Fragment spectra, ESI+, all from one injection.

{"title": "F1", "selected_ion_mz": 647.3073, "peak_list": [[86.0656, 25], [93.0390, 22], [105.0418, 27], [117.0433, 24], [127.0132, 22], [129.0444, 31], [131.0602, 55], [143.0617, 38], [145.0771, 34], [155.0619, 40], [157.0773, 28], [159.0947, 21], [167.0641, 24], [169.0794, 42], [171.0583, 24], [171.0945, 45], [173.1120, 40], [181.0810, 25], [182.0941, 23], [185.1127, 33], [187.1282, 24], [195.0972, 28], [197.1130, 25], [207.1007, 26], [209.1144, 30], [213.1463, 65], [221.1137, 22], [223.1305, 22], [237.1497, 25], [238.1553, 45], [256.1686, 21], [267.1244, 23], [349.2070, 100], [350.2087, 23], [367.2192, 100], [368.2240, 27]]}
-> Small ions: 131.0602 C8H7N2+, 129.0444 C8H5N2+. Retention 3.9 min.

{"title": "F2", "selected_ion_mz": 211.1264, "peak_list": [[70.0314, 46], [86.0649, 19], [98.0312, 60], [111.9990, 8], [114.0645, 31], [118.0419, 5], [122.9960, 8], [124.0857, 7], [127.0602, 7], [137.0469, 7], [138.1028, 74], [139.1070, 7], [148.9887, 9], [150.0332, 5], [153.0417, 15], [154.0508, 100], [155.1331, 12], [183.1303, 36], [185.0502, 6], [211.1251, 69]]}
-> Neutral losses: CO to 183.1303. Retention 4.0 min.

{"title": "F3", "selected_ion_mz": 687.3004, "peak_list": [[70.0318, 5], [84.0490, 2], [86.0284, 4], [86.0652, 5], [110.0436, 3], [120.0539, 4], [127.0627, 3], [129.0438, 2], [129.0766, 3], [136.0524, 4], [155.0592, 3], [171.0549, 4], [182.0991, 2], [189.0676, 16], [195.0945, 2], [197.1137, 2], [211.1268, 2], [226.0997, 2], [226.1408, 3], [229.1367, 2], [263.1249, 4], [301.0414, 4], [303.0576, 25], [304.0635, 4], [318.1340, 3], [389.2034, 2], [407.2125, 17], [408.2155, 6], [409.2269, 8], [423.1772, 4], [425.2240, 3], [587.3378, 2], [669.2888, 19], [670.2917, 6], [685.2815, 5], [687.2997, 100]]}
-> Best ion formula, uncertain: C34H48NaO13+. This scan alone may not settle the call. Retention 4.0 min.

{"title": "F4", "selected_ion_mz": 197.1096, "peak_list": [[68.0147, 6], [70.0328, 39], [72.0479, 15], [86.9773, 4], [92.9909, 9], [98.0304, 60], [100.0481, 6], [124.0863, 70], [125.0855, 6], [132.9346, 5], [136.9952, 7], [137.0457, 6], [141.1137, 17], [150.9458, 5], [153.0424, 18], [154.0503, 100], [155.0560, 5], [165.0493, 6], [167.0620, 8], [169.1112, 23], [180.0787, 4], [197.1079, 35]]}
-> Not annotated. Retention 4.0 min.

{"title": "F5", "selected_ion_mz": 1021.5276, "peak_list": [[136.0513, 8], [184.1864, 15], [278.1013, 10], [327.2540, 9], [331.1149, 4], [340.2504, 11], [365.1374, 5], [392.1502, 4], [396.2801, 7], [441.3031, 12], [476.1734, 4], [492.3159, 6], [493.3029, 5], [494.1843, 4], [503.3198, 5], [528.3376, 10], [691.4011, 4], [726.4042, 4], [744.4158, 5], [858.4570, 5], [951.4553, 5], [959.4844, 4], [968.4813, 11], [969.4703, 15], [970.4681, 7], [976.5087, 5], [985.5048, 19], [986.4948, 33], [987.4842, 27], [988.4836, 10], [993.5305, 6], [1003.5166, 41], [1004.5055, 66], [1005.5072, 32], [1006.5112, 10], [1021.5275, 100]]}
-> Neutral losses: H2O to 1003.5166, 2 H2O to 985.5048. Retention 4.0 min.

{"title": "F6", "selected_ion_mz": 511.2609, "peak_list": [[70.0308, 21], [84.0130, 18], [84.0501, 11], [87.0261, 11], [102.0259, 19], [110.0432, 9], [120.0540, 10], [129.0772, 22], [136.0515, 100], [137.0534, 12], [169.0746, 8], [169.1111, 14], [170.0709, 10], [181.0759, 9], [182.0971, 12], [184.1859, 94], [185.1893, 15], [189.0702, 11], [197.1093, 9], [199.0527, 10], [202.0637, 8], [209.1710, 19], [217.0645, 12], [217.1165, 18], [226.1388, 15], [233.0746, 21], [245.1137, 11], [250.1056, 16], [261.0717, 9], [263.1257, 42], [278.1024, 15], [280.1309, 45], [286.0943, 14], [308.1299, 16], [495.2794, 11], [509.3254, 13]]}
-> Small ions: 170.0709 C10H8N3+. Retention 4.1 min.

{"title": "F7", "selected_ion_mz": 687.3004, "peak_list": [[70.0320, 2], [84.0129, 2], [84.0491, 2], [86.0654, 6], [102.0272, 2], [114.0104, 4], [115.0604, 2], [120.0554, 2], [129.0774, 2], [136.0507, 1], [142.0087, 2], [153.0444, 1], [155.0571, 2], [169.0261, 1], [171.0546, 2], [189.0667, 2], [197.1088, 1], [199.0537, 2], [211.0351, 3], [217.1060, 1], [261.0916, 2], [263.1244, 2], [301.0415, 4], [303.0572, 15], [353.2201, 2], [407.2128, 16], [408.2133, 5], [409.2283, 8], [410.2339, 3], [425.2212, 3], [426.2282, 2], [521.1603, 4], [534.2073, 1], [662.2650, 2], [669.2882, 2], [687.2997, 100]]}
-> Best ion formula, uncertain: C34H48NaO13+. This scan alone may not settle the call. Retention 4.1 min.

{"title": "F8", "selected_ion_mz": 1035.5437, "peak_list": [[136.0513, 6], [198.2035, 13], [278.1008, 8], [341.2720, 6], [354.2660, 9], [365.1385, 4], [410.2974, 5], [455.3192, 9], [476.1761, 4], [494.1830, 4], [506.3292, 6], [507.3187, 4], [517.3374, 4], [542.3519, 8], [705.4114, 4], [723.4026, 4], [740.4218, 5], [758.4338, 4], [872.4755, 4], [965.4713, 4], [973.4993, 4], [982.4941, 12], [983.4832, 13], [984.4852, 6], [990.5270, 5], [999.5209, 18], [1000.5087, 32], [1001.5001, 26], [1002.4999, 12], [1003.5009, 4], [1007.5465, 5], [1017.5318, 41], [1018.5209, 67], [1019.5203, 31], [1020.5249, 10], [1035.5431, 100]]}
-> Neutral losses: H2O to 1017.5318, 2 H2O to 999.5209. Retention 4.2 min.

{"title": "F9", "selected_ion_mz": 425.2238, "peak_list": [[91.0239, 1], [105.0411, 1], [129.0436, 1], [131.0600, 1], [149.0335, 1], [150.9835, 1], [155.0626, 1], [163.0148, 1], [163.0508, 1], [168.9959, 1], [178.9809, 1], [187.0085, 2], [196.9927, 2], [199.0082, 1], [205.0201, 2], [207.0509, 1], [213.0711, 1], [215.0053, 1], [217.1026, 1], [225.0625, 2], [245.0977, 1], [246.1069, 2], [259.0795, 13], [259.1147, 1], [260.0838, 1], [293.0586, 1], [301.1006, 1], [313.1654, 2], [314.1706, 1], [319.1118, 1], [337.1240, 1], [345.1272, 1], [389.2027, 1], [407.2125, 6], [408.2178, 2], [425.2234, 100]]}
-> Neutral losses: H2O to 407.2125. Small ions: 131.0600 C8H7N2+. Retention 4.2 min.

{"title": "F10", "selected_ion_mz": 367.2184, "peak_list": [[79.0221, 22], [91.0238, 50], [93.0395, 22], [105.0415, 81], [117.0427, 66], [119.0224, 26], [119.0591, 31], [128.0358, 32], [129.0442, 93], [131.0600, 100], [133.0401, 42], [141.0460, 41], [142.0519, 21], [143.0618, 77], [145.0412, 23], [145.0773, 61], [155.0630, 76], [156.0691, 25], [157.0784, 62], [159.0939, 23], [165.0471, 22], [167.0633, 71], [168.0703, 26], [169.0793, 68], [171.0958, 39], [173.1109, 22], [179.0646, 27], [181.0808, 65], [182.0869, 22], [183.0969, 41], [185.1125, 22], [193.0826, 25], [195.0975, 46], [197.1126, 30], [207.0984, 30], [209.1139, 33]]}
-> Ranked ion formulas (unconfirmed): C16H36N2O3PS+, score 0.16. Small ions: 131.0600 C8H7N2+, 129.0442 C8H5N2+. Retention 4.2 min.

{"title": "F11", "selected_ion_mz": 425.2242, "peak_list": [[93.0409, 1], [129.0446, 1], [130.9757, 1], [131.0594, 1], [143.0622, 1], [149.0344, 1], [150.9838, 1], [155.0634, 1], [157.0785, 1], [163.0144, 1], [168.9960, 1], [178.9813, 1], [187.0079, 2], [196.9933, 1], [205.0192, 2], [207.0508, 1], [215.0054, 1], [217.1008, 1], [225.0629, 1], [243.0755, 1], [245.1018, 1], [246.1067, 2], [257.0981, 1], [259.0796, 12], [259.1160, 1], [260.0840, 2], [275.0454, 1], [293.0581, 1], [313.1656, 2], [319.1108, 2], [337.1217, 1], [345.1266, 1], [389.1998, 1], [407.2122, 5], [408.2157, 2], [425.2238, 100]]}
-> Neutral losses: H2O to 407.2122. Small ions: 129.0446 C8H5N2+. Retention 4.2 min.

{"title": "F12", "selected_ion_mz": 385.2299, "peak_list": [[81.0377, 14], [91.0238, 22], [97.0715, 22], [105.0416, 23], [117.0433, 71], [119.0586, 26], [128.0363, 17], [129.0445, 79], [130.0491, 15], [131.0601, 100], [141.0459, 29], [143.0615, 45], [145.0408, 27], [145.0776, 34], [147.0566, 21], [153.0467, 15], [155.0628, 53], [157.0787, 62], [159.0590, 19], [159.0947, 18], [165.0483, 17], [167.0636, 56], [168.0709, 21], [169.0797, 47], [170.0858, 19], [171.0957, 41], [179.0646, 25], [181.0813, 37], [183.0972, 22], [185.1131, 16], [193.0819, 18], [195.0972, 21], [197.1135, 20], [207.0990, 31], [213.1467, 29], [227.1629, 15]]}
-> Small ions: 131.0601 C8H7N2+, 129.0445 C8H5N2+. Retention 4.2 min.

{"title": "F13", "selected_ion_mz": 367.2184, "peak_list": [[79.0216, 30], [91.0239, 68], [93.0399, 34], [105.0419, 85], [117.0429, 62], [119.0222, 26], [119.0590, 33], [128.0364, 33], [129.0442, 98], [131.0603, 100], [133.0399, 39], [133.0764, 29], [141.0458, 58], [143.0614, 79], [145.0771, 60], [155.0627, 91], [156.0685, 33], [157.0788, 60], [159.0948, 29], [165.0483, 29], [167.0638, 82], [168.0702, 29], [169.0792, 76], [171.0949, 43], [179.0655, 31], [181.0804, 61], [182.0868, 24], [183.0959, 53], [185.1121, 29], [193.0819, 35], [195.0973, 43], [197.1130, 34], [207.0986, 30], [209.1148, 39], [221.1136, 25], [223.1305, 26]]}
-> Small ions: 133.0764 C8H9N2+, 131.0603 C8H7N2+, 129.0442 C8H5N2+. Retention 4.2 min.

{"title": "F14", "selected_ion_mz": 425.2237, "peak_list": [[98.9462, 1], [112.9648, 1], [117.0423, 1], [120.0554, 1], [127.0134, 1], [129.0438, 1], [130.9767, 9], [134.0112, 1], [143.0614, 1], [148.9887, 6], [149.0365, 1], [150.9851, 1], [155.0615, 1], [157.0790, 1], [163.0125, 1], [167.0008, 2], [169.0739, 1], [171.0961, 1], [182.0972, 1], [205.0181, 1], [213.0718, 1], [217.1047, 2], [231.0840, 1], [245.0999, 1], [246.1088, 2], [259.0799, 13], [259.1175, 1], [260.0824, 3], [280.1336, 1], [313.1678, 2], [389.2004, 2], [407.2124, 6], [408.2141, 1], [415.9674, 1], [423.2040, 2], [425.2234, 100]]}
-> Neutral losses: H2O to 407.2124. Small ions: 120.0554 C6H6N3+. Retention 4.3 min.

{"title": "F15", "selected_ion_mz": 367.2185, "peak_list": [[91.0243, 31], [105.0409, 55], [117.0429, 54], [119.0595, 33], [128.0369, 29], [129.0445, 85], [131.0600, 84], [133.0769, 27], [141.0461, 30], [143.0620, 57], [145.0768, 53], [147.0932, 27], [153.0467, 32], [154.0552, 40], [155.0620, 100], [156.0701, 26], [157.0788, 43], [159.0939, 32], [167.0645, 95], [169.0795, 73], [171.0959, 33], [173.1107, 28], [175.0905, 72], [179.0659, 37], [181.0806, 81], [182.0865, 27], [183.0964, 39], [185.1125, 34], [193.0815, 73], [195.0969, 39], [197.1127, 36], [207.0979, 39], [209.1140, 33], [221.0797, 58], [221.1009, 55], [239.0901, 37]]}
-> Small ions: 131.0600 C8H7N2+, 129.0445 C8H5N2+. Retention 4.3 min.

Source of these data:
Species named by the depositors: Skin microbe isolates
Acquired on: impact HD
Setting: human skin isolate
Extract: SPE HLB, 100% MeOH elution
Medium: TSB
Material: culture extract of skin isolate
Project: Human Skin Microbiome Isolates
Tags: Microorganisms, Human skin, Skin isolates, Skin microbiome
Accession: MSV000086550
